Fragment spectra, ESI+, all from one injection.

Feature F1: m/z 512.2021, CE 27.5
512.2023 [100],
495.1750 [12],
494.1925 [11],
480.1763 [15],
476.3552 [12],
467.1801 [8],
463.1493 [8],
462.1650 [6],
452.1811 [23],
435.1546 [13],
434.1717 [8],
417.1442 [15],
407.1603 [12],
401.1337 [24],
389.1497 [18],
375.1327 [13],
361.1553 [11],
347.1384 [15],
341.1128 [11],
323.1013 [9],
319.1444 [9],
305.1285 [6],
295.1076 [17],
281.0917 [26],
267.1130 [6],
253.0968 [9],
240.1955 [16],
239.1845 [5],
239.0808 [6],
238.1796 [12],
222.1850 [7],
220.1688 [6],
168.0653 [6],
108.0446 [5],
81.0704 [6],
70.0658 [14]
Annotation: Precursor loses NH3 to 495.1750, H2O to 494.1925, CH4O to 480.1763, C2H4O2 to 452.1811. Formula candidates: C26H30N3O8+ (96% of fragment height); C17H40NO12P2+ (96% of fragment height). The first would be C26H29N3O8 as [M+H]+. Assuming C26H30N3O8+: fragment formulas: 495.1750 C26H27N2O8+, 494.1925 C26H28N3O7+, 480.1763 C25H26N3O7+, 467.1801 C25H27N2O7+, 463.1493 C25H23N2O7+, 462.1650 C25H24N3O6+, 452.1811 C24H26N3O6+, 435.1546 C24H23N2O6+, 434.1717 C24H24N3O5+, 417.1442 C24H21N2O5+, 407.1603 C23H23N2O5+, 401.1337 C20H21N2O7+, 389.1497 C23H21N2O4+, 375.1327 C22H19N2O4+, 361.1553 C22H21N2O3+, 347.1384 C21H19N2O3+, 341.1128 C18H17N2O5+, 319.1444 C20H19N2O2+, 305.1285 C19H17N2O2+, 295.1076 C17H15N2O3+, 281.0917 C16H13N2O3+, 267.1130 C16H15N2O2+, 253.0968 C15H13N2O2+, 239.0808 C14H11N2O2+, 238.1796 C14H24NO2+, 222.1850 C14H24NO+, 220.1688 C14H22NO+, 168.0653 C8H10NO3+, 108.0446 C6H6NO+, 81.0704 C6H9+, 70.0658 C4H8N+.

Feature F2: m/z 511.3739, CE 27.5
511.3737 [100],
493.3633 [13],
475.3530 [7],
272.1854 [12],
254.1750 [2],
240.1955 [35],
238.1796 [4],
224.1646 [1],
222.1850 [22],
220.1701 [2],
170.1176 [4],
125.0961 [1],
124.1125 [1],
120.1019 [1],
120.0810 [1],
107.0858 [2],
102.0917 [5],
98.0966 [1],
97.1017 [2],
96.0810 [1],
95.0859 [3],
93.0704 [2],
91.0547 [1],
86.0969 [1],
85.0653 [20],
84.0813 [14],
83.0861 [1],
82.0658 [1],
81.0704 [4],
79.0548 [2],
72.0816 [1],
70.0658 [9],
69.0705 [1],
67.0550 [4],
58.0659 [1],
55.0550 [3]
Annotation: Ion C28H51N2O6+, likely [M+H]+ of C28H50N2O6; structure open. Estimated probability 0.84.
Structure candidates for C28H50N2O6 [M+H]+, most likely first: CC1NC2CCCCC(O)C(O)CC(=O)OC3CCC(CCCCCCCC(=O)OC1CC2)NC3C (in silico): 5%; CC1NC2CCCC(O)C(O)CCC(=O)OC3CCC(CCCCCCCC(=O)OC1CC2)NC3C (in silico): 5%; none of these: 90%
Fragment ions: 55.0550 C4H7+; 58.0659 C3H8N+; 67.0550 C5H7+; 70.0658 C4H8N+; 72.0816 C4H10N+; 79.0548 C6H7+; 81.0704 C6H9+; 84.0813 C5H10N+; 85.0653 C5H9O+; 91.0547 C7H7+; 93.0704 C7H9+; 95.0859 C7H11+; 97.1017 C7H13+; 102.0917 C5H12NO+; 107.0858 C8H11+; 125.0961 C8H13O+; 170.1176 C9H16NO2+; 220.1701 C14H22NO+; 222.1850 C14H24NO+; 238.1796 C14H24NO2+; 240.1955 C14H26NO2+; 254.1750 C14H24NO3+; 272.1854 C14H26NO4+; 475.3530 C28H47N2O4+; 493.3633 C28H49N2O5+; 511.3737 precursor

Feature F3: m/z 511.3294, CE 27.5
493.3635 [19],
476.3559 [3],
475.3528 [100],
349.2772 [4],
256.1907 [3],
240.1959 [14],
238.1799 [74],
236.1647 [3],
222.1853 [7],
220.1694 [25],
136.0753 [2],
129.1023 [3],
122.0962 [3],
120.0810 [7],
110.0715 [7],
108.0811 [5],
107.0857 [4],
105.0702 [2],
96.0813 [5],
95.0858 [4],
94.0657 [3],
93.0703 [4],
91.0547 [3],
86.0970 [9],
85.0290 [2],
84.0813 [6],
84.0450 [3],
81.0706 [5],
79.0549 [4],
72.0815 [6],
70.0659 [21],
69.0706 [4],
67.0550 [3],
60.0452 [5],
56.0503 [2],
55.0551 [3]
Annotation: Precursor loses HCl to 475.3528. Low-mass fragments fit 120.0810 C8H10N+, 110.0715 C5H8N3+, 108.0811 C7H10N+, 86.0970 C5H12N+, 84.0813 C5H10N+, 72.0815 C4H10N+, 70.0659 C4H8N+, 60.0452 C2H6NO+.

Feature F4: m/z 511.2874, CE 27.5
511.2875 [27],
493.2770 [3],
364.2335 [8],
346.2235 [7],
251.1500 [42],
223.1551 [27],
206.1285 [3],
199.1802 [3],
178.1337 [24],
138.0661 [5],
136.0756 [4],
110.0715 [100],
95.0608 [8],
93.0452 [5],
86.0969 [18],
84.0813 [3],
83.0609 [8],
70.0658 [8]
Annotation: Best ion formula, uncertain: C23H39N6O7+. This spectrum alone may not be enough to confirm it. Estimated probability 0.56.
Fragment ions: 70.0658 C4H8N+; 83.0609 C4H7N2+; 86.0969 C5H12N+; 93.0452 C5H5N2+; 95.0608 C5H7N2+; 110.0715 C5H8N3+; 136.0756 C8H10NO+; 138.0661 C6H8N3O+; 178.1337 C10H16N3+; 511.2875 precursor

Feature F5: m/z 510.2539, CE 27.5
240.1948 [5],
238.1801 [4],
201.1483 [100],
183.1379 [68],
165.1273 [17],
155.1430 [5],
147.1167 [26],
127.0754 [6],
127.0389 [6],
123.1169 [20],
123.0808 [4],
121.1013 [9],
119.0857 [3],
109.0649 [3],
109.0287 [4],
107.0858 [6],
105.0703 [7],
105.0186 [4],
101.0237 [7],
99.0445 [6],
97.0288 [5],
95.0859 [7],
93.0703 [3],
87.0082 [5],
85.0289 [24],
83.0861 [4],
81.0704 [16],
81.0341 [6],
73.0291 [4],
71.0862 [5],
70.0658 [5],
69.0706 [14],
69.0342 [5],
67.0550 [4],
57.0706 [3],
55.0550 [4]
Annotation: Ion C22H40NO12+, likely [M+NH4]+ of C22H36O12; structure open. Estimated probability 0.81.
Fragment ions: 55.0550 C4H7+; 69.0342 C4H5O+; 69.0706 C5H9+; 71.0862 C5H11+; 81.0341 C5H5O+; 81.0704 C6H9+; 83.0861 C6H11+; 85.0289 C4H5O2+; 87.0082 C3H3O3+; 95.0859 C7H11+; 97.0288 C5H5O2+; 99.0445 C5H7O2+; 101.0237 C4H5O3+; 105.0703 C8H9+; 107.0858 C8H11+; 121.1013 C9H13+; 123.1169 C9H15+; 127.0389 C6H7O3+; 127.0754 C7H11O2+; 147.1167 C11H15+; 155.1430 C10H19O+; 165.1273 C11H17O+; 183.1379 C11H19O2+; 201.1483 C11H21O3+

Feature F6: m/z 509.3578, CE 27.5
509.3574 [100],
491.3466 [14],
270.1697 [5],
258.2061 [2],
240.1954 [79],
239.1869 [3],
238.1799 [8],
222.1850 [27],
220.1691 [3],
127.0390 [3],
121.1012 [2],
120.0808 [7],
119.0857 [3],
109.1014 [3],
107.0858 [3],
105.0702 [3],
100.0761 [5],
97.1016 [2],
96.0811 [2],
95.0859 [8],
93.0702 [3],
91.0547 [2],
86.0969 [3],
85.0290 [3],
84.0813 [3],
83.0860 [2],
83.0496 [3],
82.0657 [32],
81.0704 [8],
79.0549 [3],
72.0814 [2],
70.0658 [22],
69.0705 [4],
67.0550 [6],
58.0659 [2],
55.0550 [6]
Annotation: Ion C28H49N2O6+, likely [M+H]+ of C28H48N2O6; structure open. Estimated probability 0.83.
Structure candidates for C28H48N2O6 [M+H]+, most likely first: CC1NC2CCCCCCCC(=O)OC3CCC(CCCCCCCC(=O)OC1CC2)NC3C(=O)O (in silico): 14%; none of these: 86%
Fragment ions: 55.0550 C4H7+; 67.0550 C5H7+; 69.0705 C5H9+; 70.0658 C4H8N+; 79.0549 C6H7+; 81.0704 C6H9+; 82.0657 C5H8N+; 85.0290 C4H5O2+; 86.0969 C5H12N+; 95.0859 C7H11+; 100.0761 C5H10NO+; 107.0858 C8H11+; 120.0808 C8H10N+; 220.1691 C14H22NO+; 222.1850 C14H24NO+; 238.1799 C14H24NO2+; 240.1954 C14H26NO2+; 270.1697 C14H24NO4+; 491.3466 C28H47N2O5+; 509.3574 precursor

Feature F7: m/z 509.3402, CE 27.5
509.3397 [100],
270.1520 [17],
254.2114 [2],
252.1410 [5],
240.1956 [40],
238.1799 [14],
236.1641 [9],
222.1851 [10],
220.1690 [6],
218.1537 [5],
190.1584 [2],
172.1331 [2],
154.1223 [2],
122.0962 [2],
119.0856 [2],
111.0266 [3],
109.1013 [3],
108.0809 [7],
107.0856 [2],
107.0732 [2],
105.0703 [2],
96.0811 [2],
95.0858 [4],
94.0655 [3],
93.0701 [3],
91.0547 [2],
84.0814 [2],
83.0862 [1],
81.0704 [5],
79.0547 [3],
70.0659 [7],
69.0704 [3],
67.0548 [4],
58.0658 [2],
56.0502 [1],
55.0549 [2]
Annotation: Best ion formula, uncertain: C28H49N2O4S+. Estimated probability 0.56.
Fragment ions: 55.0549 C4H7+; 58.0658 C3H8N+; 67.0548 C5H7+; 69.0704 C5H9+; 70.0659 C4H8N+; 79.0547 C6H7+; 81.0704 C6H9+; 84.0814 C5H10N+; 91.0547 C7H7+; 93.0701 C7H9+; 94.0655 C6H8N+; 95.0858 C7H11+; 96.0811 C6H10N+; 105.0703 C8H9+; 107.0856 C8H11+; 108.0809 C7H10N+; 109.1013 C8H13+; 111.0266 C6H7S+; 119.0856 C9H11+; 122.0962 C8H12N+; 154.1223 C9H16NO+; 172.1331 C9H18NO2+; 190.1584 C13H20N+; 218.1537 C14H20NO+; 220.1690 C14H22NO+; 222.1851 C14H24NO+; 236.1641 C14H22NO2+; 238.1799 C14H24NO2+; 240.1956 C14H26NO2+; 252.1410 C14H22NOS+; 254.2114 C15H28NO2+; 270.1520 C14H24NO2S+; 509.3397 precursor

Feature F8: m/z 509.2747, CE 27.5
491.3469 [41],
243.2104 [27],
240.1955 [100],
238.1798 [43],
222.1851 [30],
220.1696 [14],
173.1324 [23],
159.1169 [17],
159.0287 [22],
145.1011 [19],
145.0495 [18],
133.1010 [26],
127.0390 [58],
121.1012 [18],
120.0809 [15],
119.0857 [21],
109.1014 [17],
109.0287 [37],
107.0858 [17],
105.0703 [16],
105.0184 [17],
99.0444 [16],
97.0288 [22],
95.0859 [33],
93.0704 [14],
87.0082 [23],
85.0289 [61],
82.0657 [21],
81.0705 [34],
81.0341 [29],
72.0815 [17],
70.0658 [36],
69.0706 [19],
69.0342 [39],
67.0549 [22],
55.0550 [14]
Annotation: Low-mass fragments fit 173.1324 C13H17+, 159.1169 C12H15+, 145.1011 C11H13+, 133.1010 C10H13+, 121.1012 C9H13+, 120.0809 C8H10N+, 119.0857 C9H11+, 109.1014 C8H13+, 109.0287 C6H5O2+, 107.0858 C8H11+, 105.0703 C8H9+, 105.0184 C3H5O4+, 99.0444 C5H7O2+, 97.0288 C5H5O2+, 95.0859 C7H11+, 93.0704 C7H9+, 87.0082 C3H3O3+, 85.0289 C4H5O2+, 82.0657 C5H8N+, 81.0705 C6H9+, 81.0341 C5H5O+, 72.0815 C4H10N+, 70.0658 C4H8N+, 69.0706 C5H9+, 69.0342 C4H5O+, 67.0549 C5H7+, 55.0550 C4H7+.

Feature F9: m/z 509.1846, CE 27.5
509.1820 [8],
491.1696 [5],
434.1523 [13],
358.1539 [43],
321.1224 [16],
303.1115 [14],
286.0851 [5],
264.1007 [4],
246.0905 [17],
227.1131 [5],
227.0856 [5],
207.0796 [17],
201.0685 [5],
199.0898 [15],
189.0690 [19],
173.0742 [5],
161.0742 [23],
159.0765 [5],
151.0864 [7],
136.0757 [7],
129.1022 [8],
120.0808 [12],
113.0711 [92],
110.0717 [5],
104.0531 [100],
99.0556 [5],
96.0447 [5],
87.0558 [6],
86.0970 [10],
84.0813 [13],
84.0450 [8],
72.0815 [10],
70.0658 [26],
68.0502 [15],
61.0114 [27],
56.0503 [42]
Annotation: Best ion formula, uncertain: C18H33N6O7S2+. Estimated probability 0.58.
Structure candidates for C18H32N6O7S2 [M+H]+, most likely first: CSCCC(N)C(=O)NCC(=O)NCC(=O)NCC(=O)NCC(=O)NC(CCSC)C(=O)O: 16%; CSCCC(N)C(=O)NCC(=O)NCC(=O)NC(CCSC)C(=O)NC(CC(N)=O)C(=O)O (in silico): 6%; none of these: 78%
Fragment ions: 56.0503 C3H6N+; 61.0114 C2H5S+; 68.0502 C4H6N+; 70.0658 C4H8N+; 72.0815 C4H10N+; 84.0450 C4H6NO+; 84.0813 C5H10N+; 86.0970 C5H12N+; 87.0558 C3H7N2O+; 96.0447 C5H6NO+; 99.0556 C4H7N2O+; 104.0531 C4H10NS+; 110.0717 C5H8N3+; 113.0711 C5H9N2O+; 120.0808 C8H10N+; 129.1022 C6H13N2O+; 136.0757 C8H10NO+; 151.0864 C8H11N2O+; 159.0765 C6H11N2O3+; 161.0742 C6H13N2OS+; 173.0742 C7H13N2OS+; 189.0690 C7H13N2O2S+; 199.0898 C9H15N2OS+; 207.0796 C7H15N2O3S+; 264.1007 C9H18N3O4S+; 286.0851 C11H16N3O4S+; 321.1224 C11H21N4O5S+; 358.1539 C14H24N5O4S+; 434.1523 C16H28N5O5S2+; 509.1820 precursor

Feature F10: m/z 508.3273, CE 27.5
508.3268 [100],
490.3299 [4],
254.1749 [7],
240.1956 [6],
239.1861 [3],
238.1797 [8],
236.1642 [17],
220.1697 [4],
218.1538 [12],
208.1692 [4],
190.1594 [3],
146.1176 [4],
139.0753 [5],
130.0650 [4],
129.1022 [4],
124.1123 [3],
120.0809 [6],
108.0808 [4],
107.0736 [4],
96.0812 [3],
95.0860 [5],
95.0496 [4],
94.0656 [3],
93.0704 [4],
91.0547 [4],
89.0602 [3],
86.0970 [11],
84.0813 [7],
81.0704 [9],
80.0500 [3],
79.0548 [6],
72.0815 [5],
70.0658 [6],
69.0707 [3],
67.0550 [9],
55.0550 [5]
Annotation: Formula candidates: C28H46NO7+ (92% of fragment height). Assuming C28H46NO7+: main product ions: 254.1749 C14H24NO3+, 240.1956 C14H26NO2+, 238.1797 C14H24NO2+, 236.1642 C14H22NO2+, 220.1697 C14H22NO+, 218.1538 C14H20NO+, 208.1692 C13H22NO+, 190.1594 C13H20N+, 146.1176 C7H16NO2+, 139.0753 C8H11O2+, 130.0650 C9H8N+, 124.1123 C8H14N+, 120.0809 C8H10N+, 108.0808 C7H10N+, 96.0812 C6H10N+, 95.0860 C7H11+, 95.0496 C6H7O+, 94.0656 C6H8N+, 93.0704 C7H9+, 91.0547 C7H7+, 86.0970 C5H12N+, 84.0813 C5H10N+, 81.0704 C6H9+, 80.0500 C5H6N+, 79.0548 C6H7+, 72.0815 C4H10N+, 70.0658 C4H8N+, 69.0707 C5H9+, 67.0550 C5H7+, 55.0550 C4H7+.

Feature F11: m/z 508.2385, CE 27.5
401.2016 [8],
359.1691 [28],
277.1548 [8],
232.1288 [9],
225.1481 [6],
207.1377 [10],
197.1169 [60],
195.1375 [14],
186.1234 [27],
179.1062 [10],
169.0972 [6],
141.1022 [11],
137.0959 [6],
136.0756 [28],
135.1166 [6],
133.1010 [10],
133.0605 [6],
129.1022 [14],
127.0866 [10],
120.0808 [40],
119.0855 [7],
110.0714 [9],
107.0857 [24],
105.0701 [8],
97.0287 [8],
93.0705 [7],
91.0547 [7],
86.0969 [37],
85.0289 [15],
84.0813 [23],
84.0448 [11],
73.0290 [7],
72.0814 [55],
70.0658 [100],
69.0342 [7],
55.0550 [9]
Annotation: Low-mass fragments fit 135.1166 C10H15+, 133.1010 C10H13+, 120.0808 C8H10N+, 119.0855 C9H11+, 110.0714 C5H8N3+, 107.0857 C8H11+, 105.0701 C8H9+, 97.0287 C5H5O2+, 93.0705 C7H9+, 91.0547 C7H7+, 86.0969 C5H12N+, 85.0289 C4H5O2+, 84.0813 C5H10N+, 84.0448 C4H6NO+, 73.0290 C3H5O2+, 72.0814 C4H10N+, 70.0658 C4H8N+, 69.0342 C4H5O+, 55.0550 C4H7+.

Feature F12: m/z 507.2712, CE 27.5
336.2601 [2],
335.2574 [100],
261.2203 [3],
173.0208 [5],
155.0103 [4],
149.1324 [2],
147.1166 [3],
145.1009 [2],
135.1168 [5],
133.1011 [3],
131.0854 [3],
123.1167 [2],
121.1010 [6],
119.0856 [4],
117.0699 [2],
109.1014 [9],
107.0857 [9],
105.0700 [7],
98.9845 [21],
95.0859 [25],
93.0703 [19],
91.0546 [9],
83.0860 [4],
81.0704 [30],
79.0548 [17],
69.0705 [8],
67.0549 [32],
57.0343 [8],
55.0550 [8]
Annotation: Probably LPG 18:3, C24H43O9P, as [M+H]+. Estimated probability 0.83.
Fragment ions: 55.0550 C4H7+; 57.0343 C3H5O+; 67.0549 C5H7+; 69.0705 C5H9+; 79.0548 C6H7+; 81.0704 C6H9+; 91.0546 C7H7+; 93.0703 C7H9+; 95.0859 C7H11+; 98.9845 H4O4P+; 105.0700 C8H9+; 107.0857 C8H11+; 109.1014 C8H13+; 119.0856 C9H11+; 121.1010 C9H13+; 135.1168 C10H15+; 173.0208 C3H10O6P+; 335.2574 C21H35O3+

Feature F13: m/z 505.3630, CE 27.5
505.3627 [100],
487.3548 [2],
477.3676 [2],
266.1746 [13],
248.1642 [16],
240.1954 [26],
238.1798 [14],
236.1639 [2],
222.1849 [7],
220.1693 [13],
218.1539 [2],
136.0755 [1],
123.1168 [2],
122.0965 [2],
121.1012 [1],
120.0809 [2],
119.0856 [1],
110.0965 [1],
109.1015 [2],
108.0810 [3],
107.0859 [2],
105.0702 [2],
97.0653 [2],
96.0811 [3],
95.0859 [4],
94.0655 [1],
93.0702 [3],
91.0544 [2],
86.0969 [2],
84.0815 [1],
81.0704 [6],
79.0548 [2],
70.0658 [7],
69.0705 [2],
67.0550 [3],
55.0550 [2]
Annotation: Ion C29H49N2O5+, likely [M+H]+ of C29H48N2O5; structure open. Estimated probability 0.82.
Fragment ions: 55.0550 C4H7+; 67.0550 C5H7+; 69.0705 C5H9+; 70.0658 C4H8N+; 79.0548 C6H7+; 81.0704 C6H9+; 84.0815 C5H10N+; 86.0969 C5H12N+; 91.0544 C7H7+; 93.0702 C7H9+; 94.0655 C6H8N+; 95.0859 C7H11+; 96.0811 C6H10N+; 97.0653 C6H9O+; 105.0702 C8H9+; 107.0859 C8H11+; 108.0810 C7H10N+; 109.1015 C8H13+; 110.0965 C7H12N+; 119.0856 C9H11+; 120.0809 C8H10N+; 121.1012 C9H13+; 122.0965 C8H12N+; 123.1168 C9H15+; 136.0755 C8H10NO+; 218.1539 C14H20NO+; 220.1693 C14H22NO+; 222.1849 C14H24NO+; 236.1639 C14H22NO2+; 238.1798 C14H24NO2+; 240.1954 C14H26NO2+; 248.1642 C15H22NO2+; 266.1746 C15H24NO3+; 477.3676 C28H49N2O4+; 487.3548 C29H47N2O4+; 505.3627 precursor

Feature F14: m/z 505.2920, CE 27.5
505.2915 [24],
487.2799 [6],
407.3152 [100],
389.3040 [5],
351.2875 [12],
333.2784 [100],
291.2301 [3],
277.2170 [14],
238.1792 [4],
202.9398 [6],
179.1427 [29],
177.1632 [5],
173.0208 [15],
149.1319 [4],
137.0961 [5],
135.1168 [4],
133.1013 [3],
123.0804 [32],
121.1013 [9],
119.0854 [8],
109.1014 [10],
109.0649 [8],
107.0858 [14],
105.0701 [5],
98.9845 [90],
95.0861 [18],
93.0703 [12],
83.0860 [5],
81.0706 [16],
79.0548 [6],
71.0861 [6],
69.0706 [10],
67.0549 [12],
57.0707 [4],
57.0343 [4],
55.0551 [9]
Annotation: Tentatively the lipid PA 22:2 (C25H45O8P, [M+H]+). Estimated probability 0.57.
Fragment ions: 55.0551 C4H7+; 57.0343 C3H5O+; 57.0707 C4H9+; 67.0549 C5H7+; 69.0706 C5H9+; 71.0861 C5H11+; 79.0548 C6H7+; 81.0706 C6H9+; 83.0860 C6H11+; 93.0703 C7H9+; 95.0861 C7H11+; 98.9845 H4O4P+; 105.0701 C8H9+; 107.0858 C8H11+; 109.0649 C7H9O+; 109.1014 C8H13+; 119.0854 C9H11+; 121.1013 C9H13+; 123.0804 C8H11O+; 135.1168 C10H15+; 137.0961 C9H13O+; 149.1319 C11H17+; 173.0208 C3H10O6P+; 177.1632 C13H21+; 179.1427 C12H19O+; 277.2170 C18H29O2+; 333.2784 C22H37O2+; 407.3152 C25H43O4+; 505.2915 precursor

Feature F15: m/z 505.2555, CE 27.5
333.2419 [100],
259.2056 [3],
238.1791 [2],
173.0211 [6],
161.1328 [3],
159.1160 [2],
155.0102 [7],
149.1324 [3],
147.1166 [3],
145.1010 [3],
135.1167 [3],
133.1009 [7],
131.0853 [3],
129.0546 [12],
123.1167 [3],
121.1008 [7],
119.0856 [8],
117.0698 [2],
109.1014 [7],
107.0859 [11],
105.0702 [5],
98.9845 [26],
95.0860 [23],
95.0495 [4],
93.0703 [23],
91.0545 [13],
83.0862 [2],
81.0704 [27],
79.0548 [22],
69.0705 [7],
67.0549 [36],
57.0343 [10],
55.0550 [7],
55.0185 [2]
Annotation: Probably LPG 18:4, C24H41O9P, as [M+H]+. Estimated probability 0.83.
Fragment ions: 55.0550 C4H7+; 57.0343 C3H5O+; 67.0549 C5H7+; 69.0705 C5H9+; 79.0548 C6H7+; 81.0704 C6H9+; 91.0545 C7H7+; 93.0703 C7H9+; 95.0495 C6H7O+; 95.0860 C7H11+; 98.9845 H4O4P+; 105.0702 C8H9+; 107.0859 C8H11+; 109.1014 C8H13+; 119.0856 C9H11+; 121.1008 C9H13+; 129.0546 C6H9O3+; 133.1009 C10H13+; 155.0102 C3H8O5P+; 173.0211 C3H10O6P+; 333.2419 C21H33O3+

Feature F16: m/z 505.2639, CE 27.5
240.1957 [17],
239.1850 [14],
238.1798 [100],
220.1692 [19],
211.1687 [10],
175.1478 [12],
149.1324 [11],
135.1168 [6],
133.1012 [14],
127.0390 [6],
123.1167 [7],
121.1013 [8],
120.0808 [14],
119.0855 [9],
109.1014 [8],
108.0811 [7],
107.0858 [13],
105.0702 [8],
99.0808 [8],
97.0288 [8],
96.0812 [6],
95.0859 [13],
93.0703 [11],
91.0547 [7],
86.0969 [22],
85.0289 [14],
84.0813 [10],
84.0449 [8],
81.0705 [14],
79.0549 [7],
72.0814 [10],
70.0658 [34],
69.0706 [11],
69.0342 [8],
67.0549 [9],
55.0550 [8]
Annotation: Low-mass fragments fit 149.1324 C11H17+, 135.1168 C10H15+, 133.1012 C10H13+, 123.1167 C9H15+, 121.1013 C9H13+, 120.0808 C8H10N+, 119.0855 C9H11+, 109.1014 C8H13+, 108.0811 C7H10N+, 107.0858 C8H11+, 105.0702 C8H9+, 99.0808 C6H11O+, 97.0288 C5H5O2+, 96.0812 C6H10N+, 95.0859 C7H11+, 93.0703 C7H9+, 91.0547 C7H7+, 86.0969 C5H12N+, 85.0289 C4H5O2+, 84.0813 C5H10N+, 84.0449 C4H6NO+, 81.0705 C6H9+, 79.0549 C6H7+, 72.0814 C4H10N+, 70.0658 C4H8N+, 69.0706 C5H9+, 69.0342 C4H5O+, 67.0549 C5H7+, 55.0550 C4H7+.

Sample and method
Species named by the depositors: Carica papaya
Instrument: Q Exactive
Dataset: Reference metabolome of Carica papaya, several tissues, redundant spectra removed
